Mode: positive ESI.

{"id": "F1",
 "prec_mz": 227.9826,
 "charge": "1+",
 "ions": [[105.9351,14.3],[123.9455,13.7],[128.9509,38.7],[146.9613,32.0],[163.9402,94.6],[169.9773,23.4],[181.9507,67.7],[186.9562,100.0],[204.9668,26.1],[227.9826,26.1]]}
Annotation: Reads as inorganic or metal-containing ion. (p = 0.80). Retention 7.9 min.

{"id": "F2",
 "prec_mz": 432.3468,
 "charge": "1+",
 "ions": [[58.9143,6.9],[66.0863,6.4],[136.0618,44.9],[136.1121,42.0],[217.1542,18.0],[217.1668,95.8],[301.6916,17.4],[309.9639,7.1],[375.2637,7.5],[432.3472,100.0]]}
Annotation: Fragments with one fitting formula: 136.1121 C9H14N+, 136.0618 C5H6N5+. No confident formula. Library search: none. Retention 7.9 min.

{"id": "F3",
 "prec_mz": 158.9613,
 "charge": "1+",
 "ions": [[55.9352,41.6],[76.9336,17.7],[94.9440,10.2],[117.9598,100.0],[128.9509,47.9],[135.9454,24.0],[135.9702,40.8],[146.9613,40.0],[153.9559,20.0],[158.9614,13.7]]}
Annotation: Reads as inorganic or metal-containing ion. (p = 0.80). Retention 8.0 min.

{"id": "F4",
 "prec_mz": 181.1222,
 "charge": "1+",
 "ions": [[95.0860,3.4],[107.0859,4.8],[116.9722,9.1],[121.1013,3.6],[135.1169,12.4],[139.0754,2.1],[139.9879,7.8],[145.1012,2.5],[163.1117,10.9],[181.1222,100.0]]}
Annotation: [M+H]+ of C11H16O2; probably Dihydroactinidiolide, CC1(C)CCCC2(C)OC(=O)C=C12 or a near isomer. (p = 0.76). Retention 8.0 min.
Chance of each structure for C11H16O2 [M+H]+: Dihydroactinidiolide, CC1(C)CCCC2(C)OC(=O)C=C12: 0.22; other: 0.78
Peak formulas, by exact mass: 95.0860 C7H11+ (loss of C4H6O2); 107.0859 C8H11+ (loss of C3H6O2); 121.1013 C9H13+ (loss of C2H4O2); 135.1169 C10H15+ (loss of CH2O2); 139.0754 C8H11O2+ (loss of C3H6); 145.1012 C11H13+ (loss of 2 H2O); 163.1117 C11H15O+ (loss of H2O); 181.1222 C11H17O2+ precursor

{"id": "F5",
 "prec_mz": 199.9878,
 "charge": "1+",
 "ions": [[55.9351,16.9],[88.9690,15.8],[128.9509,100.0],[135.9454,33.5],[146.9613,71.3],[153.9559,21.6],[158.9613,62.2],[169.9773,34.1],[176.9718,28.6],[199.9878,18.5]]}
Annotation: Reads as inorganic or metal-containing ion. (p = 0.80). Retention 8.0 min.

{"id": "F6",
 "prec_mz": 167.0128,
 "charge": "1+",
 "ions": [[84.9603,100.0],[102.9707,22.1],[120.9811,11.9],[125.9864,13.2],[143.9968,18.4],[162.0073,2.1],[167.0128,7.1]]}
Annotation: Reads as inorganic or metal-containing ion. (p = 0.80). Retention 8.0 min.

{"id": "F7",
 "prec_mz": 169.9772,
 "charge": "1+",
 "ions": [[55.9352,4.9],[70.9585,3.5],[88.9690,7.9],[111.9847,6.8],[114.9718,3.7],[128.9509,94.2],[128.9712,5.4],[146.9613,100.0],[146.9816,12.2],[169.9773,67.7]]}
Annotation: Reads as inorganic or metal-containing ion. (p = 0.80). Retention 8.0 min.

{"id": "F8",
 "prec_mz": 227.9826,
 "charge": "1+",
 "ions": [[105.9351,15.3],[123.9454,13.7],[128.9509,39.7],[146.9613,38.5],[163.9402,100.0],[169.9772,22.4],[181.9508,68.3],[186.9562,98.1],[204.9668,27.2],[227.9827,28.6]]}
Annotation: Reads as inorganic or metal-containing ion. (p = 0.80). Retention 8.0 min.

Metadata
Source given for the study: Synechococcus and Environmental
MS platform: Q-Exactive HF
Preparation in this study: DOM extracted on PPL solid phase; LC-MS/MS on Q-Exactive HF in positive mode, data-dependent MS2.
Method: Q-Exactive HF, positive mode, MS2
Study: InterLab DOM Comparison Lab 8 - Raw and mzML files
